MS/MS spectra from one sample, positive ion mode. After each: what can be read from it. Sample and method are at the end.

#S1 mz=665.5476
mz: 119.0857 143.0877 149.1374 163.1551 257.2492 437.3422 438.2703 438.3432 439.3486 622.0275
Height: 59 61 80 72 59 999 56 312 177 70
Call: Ion formula probably C44H73O4+. Eluted at 661 s.
Fragment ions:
- 437.3422 = C30H45O2+
- 119.0857 = C9H11+

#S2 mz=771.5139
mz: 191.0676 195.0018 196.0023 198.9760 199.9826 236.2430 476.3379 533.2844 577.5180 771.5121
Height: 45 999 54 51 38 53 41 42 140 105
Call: Likely formula C40H77O10P ([M+Na]+, ion C40H77NaO10P+). Likely class: Glycerophospholipids. Eluted at 684 s.
Fragment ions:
- 771.5121 = precursor
- 198.9760 = C5H5NaO5P+
- 195.0018 = C3H9NaO6P+
- 191.0676 = C9H12NaO3+

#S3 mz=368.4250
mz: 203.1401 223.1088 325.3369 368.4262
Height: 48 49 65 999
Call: Ion formula probably C25H54N+. Eluted at 690 s.

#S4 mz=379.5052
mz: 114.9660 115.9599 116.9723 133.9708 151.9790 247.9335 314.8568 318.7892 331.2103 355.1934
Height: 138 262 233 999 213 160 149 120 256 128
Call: Likely inorganic or metal-containing ion. Eluted at 753 s.

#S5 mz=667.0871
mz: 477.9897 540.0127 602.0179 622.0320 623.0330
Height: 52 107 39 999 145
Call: Losses from the precursor: C2H7N to 622.0320. Formula: undetermined. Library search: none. Eluted at 774 s.

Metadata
Species: Atta texana
Instrument: maXis
Material: fungus garden
Extract: dichloromethane-methanol (2:1)
Method: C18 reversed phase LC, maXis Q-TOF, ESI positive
Setting: fungus garden layer A
Study: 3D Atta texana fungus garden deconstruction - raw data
Tags: Atta texana, Fungus-growing Atta texana
